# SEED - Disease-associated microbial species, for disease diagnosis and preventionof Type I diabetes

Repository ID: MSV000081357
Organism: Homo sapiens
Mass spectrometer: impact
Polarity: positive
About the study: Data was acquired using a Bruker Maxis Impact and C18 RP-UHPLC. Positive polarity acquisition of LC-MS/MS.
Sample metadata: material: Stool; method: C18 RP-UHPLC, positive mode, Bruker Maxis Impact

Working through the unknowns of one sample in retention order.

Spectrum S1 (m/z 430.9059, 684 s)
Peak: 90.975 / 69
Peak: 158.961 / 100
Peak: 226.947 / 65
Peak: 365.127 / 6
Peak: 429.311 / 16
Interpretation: Reads as inorganic or metal-containing ion.

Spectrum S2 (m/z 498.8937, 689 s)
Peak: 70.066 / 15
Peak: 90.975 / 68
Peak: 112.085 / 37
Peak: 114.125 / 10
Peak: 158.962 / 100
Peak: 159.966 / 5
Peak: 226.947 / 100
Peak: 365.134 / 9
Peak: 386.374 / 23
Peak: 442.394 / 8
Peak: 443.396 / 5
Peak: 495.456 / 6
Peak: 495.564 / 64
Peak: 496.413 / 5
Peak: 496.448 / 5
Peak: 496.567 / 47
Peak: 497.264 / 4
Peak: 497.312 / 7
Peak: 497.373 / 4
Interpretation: Reads as inorganic or metal-containing ion.

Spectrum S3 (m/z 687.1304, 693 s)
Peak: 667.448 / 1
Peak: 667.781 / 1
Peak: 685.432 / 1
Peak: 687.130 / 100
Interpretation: Reads as inorganic or metal-containing ion. This scan alone may not settle the call.

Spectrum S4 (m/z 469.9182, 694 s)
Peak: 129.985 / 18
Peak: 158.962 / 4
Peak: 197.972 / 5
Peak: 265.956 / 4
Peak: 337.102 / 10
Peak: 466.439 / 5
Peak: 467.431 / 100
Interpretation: Reads as inorganic or metal-containing ion. This scan alone may not settle the call.

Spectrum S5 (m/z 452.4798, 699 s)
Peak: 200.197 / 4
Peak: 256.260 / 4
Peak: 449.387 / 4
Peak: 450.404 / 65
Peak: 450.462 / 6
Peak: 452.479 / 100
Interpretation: Ion formula probably C30H62NO+. This scan alone may not settle the call.

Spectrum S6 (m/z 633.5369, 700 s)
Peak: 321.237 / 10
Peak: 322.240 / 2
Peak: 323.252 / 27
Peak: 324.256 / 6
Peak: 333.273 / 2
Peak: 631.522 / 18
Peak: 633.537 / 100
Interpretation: Reads as inorganic or metal-containing ion. This scan alone may not settle the call.

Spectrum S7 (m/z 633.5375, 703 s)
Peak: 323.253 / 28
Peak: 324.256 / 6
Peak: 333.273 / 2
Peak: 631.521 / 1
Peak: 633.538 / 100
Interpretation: Reads as inorganic or metal-containing ion. This scan alone may not settle the call.

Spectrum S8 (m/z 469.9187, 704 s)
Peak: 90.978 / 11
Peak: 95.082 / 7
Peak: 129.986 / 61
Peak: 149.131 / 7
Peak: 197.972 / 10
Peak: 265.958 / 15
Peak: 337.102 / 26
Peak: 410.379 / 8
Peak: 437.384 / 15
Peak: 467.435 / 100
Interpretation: Reads as inorganic or metal-containing ion. This scan alone may not settle the call.

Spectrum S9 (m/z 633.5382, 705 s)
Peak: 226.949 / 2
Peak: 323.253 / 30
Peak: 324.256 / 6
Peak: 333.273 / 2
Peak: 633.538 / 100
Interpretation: Reads as inorganic or metal-containing ion. This scan alone may not settle the call.

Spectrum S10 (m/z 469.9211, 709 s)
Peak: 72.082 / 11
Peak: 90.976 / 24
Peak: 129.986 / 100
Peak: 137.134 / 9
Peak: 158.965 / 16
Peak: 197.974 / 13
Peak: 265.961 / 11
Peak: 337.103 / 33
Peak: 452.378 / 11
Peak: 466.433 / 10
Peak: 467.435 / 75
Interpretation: Reads as inorganic or metal-containing ion. This scan alone may not settle the call.

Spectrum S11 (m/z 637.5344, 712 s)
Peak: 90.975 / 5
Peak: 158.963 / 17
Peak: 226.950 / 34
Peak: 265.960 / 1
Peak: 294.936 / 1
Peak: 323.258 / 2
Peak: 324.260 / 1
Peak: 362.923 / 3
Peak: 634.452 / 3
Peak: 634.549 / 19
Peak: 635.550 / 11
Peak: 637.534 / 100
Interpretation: Reads as inorganic or metal-containing ion.

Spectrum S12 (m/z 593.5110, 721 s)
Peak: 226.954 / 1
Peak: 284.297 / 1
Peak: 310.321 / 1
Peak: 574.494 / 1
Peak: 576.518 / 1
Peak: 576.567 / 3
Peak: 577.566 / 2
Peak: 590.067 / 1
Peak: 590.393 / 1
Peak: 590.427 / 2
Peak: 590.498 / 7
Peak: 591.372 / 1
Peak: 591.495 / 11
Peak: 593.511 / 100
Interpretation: Reads as inorganic or metal-containing ion. This scan alone may not settle the call.

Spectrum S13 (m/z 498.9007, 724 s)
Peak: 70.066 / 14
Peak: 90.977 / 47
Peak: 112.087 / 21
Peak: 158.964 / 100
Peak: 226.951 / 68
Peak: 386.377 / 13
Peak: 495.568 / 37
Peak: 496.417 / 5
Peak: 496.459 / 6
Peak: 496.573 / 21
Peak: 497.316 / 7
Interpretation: Reads as inorganic or metal-containing ion.

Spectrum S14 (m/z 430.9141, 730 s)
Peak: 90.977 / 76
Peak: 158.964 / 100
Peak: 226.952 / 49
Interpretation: Reads as inorganic or metal-containing ion.

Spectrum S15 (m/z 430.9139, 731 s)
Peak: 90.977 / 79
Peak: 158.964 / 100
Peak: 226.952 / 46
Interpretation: Reads as inorganic or metal-containing ion.

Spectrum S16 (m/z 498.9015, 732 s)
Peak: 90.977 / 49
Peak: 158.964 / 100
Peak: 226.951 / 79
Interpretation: Probably not a sample metabolite as such: salt cluster ion, C7H3O10F6Na6+.

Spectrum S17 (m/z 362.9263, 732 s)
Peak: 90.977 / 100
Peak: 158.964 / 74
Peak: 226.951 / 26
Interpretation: Probably not a sample metabolite as such: salt cluster ion, C2H9O10SNa6+.

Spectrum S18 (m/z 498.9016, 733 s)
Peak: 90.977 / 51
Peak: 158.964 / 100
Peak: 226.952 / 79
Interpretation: Probably not a sample metabolite as such: salt cluster ion, C7H3O10F6Na6+.

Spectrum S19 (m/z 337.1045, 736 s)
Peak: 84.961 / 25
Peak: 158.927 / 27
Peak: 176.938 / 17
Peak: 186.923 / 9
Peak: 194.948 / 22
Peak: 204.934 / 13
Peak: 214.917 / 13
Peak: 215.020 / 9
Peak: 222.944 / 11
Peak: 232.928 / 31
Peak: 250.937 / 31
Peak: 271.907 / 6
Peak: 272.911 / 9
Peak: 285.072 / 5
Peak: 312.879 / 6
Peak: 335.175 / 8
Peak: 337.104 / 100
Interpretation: Ion formula probably C18H18NaO5+. This ion alone may not settle the call. Much of the strong signal is not assigned to this ion.

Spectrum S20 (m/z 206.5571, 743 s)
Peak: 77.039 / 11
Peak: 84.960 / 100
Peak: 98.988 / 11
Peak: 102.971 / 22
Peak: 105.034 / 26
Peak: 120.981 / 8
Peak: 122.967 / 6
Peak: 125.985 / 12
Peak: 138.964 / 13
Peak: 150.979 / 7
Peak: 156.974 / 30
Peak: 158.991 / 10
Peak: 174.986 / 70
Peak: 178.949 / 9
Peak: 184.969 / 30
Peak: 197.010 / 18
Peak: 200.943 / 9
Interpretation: Reads as inorganic or metal-containing ion.

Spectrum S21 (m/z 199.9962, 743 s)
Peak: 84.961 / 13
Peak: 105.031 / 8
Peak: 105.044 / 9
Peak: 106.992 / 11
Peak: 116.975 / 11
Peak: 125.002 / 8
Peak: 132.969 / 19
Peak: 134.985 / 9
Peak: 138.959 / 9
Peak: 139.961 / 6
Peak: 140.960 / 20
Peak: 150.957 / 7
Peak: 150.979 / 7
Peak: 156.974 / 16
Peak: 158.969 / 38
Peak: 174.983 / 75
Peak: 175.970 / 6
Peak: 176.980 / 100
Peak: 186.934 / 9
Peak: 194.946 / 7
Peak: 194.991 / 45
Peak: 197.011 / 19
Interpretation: Reads as inorganic or metal-containing ion.

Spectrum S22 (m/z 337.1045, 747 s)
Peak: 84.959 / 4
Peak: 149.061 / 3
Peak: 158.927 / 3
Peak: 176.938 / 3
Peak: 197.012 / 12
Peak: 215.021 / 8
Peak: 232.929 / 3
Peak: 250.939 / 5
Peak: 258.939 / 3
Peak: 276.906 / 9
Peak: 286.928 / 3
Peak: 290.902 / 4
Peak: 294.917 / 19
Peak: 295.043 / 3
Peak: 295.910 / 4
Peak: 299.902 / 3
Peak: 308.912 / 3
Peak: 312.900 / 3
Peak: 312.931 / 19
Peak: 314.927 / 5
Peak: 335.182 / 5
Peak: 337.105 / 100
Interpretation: Ion formula probably C18H18NaO5+. This ion alone may not settle the call.
